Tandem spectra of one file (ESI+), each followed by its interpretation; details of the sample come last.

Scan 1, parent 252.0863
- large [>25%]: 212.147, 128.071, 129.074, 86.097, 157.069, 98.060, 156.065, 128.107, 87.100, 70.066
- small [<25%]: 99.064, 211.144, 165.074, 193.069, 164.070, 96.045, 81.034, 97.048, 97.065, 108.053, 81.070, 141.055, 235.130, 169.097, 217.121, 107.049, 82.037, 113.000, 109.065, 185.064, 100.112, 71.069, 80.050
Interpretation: By mass alone: 156.065 C7H10NO3+, 128.071 C6H10NO2+, 98.060 C5H8NO+, 96.045 C5H6NO+, 86.097 C5H12N+, 70.066 C4H8N+. Possible markers: 86.097 (leucine or isoleucine immonium), 70.066 (proline immonium). RT 8.8 min.

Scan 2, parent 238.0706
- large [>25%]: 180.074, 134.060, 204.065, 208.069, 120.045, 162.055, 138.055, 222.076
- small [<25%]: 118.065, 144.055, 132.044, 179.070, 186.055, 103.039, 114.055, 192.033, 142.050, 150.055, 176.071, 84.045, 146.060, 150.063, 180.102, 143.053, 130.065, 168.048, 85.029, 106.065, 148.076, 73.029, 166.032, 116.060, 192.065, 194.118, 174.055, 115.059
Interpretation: Ion formula probably C11H12NO5+. A better scan would help confirm this. RT 8.8 min.
Annotated peaks: 192.065: C10H10NO3+ loss of CH2O2; 179.070: C10H11O3+ loss of CHNO2; 176.071: C10H10NO2+ loss of CH2O3; 174.055: C10H8NO2+ loss of CH2O2 + H2O; 162.055: C9H8NO2+ loss of C2H4O3; 150.055: C8H8NO2+ loss of C3H4O3; 148.076: C9H10NO+ loss of C2H2O4; 146.060: C9H8NO+ loss of C2H4O4; 142.050: C6H8NO3+ loss of C5H4O2; 138.055: C7H8NO2+; 134.060: C8H8NO+; 132.044: C8H6NO+; 130.065: C9H8N+; 120.045: C7H6NO+; 118.065: C8H8N+; 114.055: C5H8NO2+; 106.065: C7H8N+; 103.039: C4H7O3+; 85.029: C4H5O2+; 84.045: C4H6NO+; 73.029: C3H5O2+

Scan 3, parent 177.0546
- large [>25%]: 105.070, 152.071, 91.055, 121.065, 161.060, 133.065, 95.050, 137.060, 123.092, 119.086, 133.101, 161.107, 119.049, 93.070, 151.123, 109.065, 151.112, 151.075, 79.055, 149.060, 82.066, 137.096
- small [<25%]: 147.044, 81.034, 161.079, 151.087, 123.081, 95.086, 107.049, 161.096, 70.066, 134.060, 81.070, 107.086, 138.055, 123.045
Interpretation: Neutral losses: CO to 149.060, CH2O to 147.044, CO2 to 133.065, C3H2O3 to 91.055. By mass alone: 137.060 C8H9O2+, 123.045 C7H7O2+, 121.065 C8H9O+, 107.049 C7H7O+, 105.070 C8H9+, 95.050 C6H7O+, 93.070 C7H9+, 91.055 C7H7+, 81.070 C6H9+, 81.034 C5H5O+, 79.055 C6H7+. Possible markers: 91.055 (benzyl or tropylium). RT 8.7 min.

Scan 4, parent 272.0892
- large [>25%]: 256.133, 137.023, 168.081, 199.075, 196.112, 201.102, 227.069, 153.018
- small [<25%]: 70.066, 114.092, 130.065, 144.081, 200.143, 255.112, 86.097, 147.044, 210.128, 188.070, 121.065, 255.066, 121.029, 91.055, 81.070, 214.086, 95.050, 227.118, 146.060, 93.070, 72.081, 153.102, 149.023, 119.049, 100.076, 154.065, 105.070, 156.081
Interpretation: Neutral losses: CH3NO to 227.069. By mass alone: 156.081 C11H10N+, 153.102 C8H13N2O+, 146.060 C9H8NO+, 144.081 C10H10N+, 130.065 C9H8N+, 121.065 C8H9O+, 114.092 C6H12NO+, 105.070 C8H9+, 100.076 C5H10NO+, 95.050 C6H7O+, 93.070 C7H9+, 91.055 C7H7+, 86.097 C5H12N+, 81.070 C6H9+, 72.081 C4H10N+. Possible markers: 130.065 (indole methylene), 86.097 (leucine or isoleucine immonium). RT 8.8 min.

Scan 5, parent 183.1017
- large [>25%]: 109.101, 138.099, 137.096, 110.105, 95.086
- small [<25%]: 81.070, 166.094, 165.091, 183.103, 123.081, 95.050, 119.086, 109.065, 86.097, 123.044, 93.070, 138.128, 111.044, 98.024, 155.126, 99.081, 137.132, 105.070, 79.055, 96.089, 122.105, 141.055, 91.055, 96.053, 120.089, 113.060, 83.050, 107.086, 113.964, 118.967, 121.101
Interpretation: Composition C10H15O3+; not identified further. A better scan would help confirm this. RT 8.8 min.
Annotated peaks: 183.103: precursor; 165.091: C10H13O2+ loss of H2O; 141.055: C7H9O3+ loss of C3H6; 137.096: C9H13O+ loss of CH2O2; 123.081: C8H11O+ loss of C2H4O2; 123.044: C7H7O2+ loss of C3H8O; 119.086: C9H11+ loss of CH2O2 + H2O; 113.060: C6H9O2+ loss of C4H6O; 111.044: C6H7O2+ loss of C4H8O; 109.101: C8H13+ loss of C2H2O3; 109.065: C7H9O+ loss of C3H6O2; 107.086: C8H11+ loss of C2H4O3; 105.070: C8H9+ loss of C2H6O3; 99.081: C6H11O+ loss of C4H4O2; 95.086: C7H11+ loss of C3H4O3; 95.050: C6H7O+ loss of C4H8O2; 93.070: C7H9+ loss of C3H6O3; 91.055: C7H7+ loss of C3H8O3; 83.050: C5H7O+; 81.070: C6H9+; 79.055: C6H7+

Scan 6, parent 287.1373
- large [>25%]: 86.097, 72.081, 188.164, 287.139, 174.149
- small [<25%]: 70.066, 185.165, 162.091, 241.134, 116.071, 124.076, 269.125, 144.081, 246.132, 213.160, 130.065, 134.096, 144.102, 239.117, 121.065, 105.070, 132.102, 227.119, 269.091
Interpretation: Ion formula probably C16H19N2O3+. RT 8.8 min.
Annotated peaks: 287.139: precursor; 241.134: C15H17N2O+ loss of CH2O2; 162.091: C10H12NO+; 144.081: C10H10N+; 124.076: C7H10NO+; 116.071: C5H10NO2+; 86.097: C5H12N+; 72.081: C4H10N+; 70.066: C4H8N+

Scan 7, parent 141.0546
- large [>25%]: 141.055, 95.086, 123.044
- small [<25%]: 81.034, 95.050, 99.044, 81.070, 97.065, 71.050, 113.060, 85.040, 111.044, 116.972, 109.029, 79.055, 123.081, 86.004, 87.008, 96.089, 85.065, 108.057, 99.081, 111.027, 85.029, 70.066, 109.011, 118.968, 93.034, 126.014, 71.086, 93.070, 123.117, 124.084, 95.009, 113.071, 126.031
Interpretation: Ion C7H9O3+, likely [M+H]+ of C7H8O3; structure open. RT 8.7 min.
Annotated peaks: 141.055: precursor; 123.044: C7H7O2+ loss of H2O; 113.060: C6H9O2+ loss of CO; 111.044: C6H7O2+ loss of CH2O; 109.029: C6H5O2+ loss of CH4O; 99.044: C5H7O2+ loss of C2H2O; 97.065: C6H9O+ loss of CO2; 95.050: C6H7O+ loss of CH2O2; 93.034: C6H5O+ loss of CH4O2; 87.008: C3H3O3+ loss of C4H6; 85.065: C5H9O+ loss of C2O2; 85.029: C4H5O2+ loss of C3H4O; 81.034: C5H5O+ loss of C2H4O2; 79.055: C6H7+ loss of CH2O3; 71.050: C4H7O+ loss of C3H2O2

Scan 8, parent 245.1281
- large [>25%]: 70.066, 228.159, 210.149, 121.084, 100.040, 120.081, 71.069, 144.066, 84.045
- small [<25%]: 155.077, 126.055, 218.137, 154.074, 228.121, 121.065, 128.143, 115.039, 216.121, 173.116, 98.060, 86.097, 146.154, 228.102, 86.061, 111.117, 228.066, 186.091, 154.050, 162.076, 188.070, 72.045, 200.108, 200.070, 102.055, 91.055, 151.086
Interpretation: [M+H]+ of C14H16N2O2; a weak lead is cyclo(L-Phe-D-Pro), O=C1NC(Cc2ccccc2)C(=O)N2CCCC12 or something close to it. Much of the strong signal is not assigned to this ion. RT 8.8 min.

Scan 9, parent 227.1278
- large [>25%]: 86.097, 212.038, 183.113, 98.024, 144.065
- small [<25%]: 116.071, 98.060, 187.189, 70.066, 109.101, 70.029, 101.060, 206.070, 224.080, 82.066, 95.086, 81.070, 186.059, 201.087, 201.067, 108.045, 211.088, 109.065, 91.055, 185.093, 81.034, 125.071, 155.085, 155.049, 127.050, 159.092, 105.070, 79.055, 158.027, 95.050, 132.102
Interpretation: By mass alone: 109.101 C8H13+, 109.065 C7H9O+, 101.060 C5H9O2+, 95.086 C7H11+, 91.055 C7H7+, 86.097 C5H12N+, 82.066 C5H8N+, 81.070 C6H9+. Possible markers: 86.097 (leucine or isoleucine immonium). RT 8.8 min.

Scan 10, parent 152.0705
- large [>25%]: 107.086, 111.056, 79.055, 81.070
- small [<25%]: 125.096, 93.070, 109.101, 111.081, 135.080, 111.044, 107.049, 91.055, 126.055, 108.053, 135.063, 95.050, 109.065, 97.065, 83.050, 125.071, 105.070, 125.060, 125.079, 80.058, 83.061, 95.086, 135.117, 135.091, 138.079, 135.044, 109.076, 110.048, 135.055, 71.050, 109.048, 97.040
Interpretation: Composition C8H10NO2+; not identified further. Much of the strong signal is not assigned to this ion. RT 8.7 min.

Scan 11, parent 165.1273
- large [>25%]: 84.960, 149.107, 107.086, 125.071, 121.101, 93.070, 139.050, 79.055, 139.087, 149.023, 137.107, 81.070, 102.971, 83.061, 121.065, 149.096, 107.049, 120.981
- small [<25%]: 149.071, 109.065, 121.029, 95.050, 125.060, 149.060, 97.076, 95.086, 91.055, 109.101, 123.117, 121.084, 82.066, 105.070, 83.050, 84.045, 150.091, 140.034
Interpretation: Neutral losses: C2H2O to 123.117, C4H8 to 109.065. By mass alone: 149.107 C9H13N2+, 149.096 C10H13O+, 137.107 C8H13N2+, 123.117 C9H15+, 121.101 C9H13+, 121.065 C8H9O+, 109.101 C8H13+, 109.065 C7H9O+, 107.086 C8H11+, 107.049 C7H7O+, 105.070 C8H9+, 97.076 C5H9N2+, 95.086 C7H11+, 95.050 C6H7O+, 93.070 C7H9+, 91.055 C7H7+, 81.070 C6H9+, 79.055 C6H7+. Possible markers: 91.055 (benzyl or tropylium). RT 8.7 min.

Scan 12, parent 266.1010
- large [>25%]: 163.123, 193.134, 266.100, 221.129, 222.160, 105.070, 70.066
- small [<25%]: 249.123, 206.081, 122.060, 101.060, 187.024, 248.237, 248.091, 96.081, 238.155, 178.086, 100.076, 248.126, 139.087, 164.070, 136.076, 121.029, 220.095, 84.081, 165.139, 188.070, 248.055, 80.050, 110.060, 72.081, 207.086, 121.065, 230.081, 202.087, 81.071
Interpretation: Neutral losses: H2O to 248.091, C2H4O2 to 206.081. By mass alone: 136.076 C8H10NO+, 122.060 C7H8NO+, 110.060 C6H8NO+, 105.070 C8H9+, 101.060 C5H9O2+, 100.076 C5H10NO+, 96.081 C6H10N+, 84.081 C5H10N+, 72.081 C4H10N+. RT 8.7 min.

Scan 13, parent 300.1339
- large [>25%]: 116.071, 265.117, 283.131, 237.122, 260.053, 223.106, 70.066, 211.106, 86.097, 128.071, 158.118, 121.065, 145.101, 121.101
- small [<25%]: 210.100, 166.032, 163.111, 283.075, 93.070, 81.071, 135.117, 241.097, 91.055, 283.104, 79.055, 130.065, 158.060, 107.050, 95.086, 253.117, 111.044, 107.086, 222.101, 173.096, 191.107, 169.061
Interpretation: Ion C16H18N3O3+, likely [M+H]+ of C16H17N3O3; structure open. A better scan would help confirm this. RT 8.8 min.
Annotated peaks: 283.131: C16H17N3O2+•; 241.097: C14H13N2O2+ loss of C2H5NO; 222.101: C11H14N2O3+•; 210.100: C10H14N2O3+•; 191.107: C12H15O2+; 173.096: C12H13O+; 169.061: C7H9N2O3+; 163.111: C11H15O+; 158.060: C10H8NO+; 145.101: C11H13+; 135.117: C10H15+; 130.065: C9H8N+; 128.071: C6H10NO2+; 121.101: C9H13+; 121.065: C8H9O+; 116.071: C5H10NO2+; 111.044: C6H7O2+; 107.086: C8H11+; 107.050: C7H7O+; 95.086: C7H11+; 93.070: C7H9+; 91.055: C7H7+; 86.097: C5H12N+; 81.071: C6H9+; 79.055: C6H7+; 70.066: C4H8N+

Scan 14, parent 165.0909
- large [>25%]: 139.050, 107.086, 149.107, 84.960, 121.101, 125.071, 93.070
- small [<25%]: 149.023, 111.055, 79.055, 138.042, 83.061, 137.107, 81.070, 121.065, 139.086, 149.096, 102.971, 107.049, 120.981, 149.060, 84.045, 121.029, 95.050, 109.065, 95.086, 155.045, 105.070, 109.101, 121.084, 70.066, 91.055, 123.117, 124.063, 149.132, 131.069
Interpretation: Ion C10H13O2+, likely [M+H]+ of C10H12O2; structure open. Much of the strong signal is not assigned to this ion. RT 8.7 min.

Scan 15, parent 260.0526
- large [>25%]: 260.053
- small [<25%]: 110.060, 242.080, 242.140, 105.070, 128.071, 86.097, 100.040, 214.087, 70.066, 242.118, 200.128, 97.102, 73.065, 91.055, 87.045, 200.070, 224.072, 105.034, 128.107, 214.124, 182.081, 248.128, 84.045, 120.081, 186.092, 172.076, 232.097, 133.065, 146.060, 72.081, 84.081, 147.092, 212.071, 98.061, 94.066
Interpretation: Ion formula probably C11H11NNaO5+. Another ion of the same compound would help confirm this. RT 8.8 min.

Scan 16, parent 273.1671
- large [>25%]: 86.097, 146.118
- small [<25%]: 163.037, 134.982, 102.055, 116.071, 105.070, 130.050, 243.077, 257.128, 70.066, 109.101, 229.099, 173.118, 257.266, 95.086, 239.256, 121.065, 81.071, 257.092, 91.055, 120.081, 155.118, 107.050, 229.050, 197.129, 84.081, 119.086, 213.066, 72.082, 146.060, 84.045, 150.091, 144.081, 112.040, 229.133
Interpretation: By mass alone: 109.101 C8H13+, 105.070 C8H9+. RT 8.7 min.

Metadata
Acquired on: Q Exactive
Run type: medium control
Medium: YMS
Extract: methanol
Study: Comparative genomics metabolomics analysis of Streptomyces species
Accession: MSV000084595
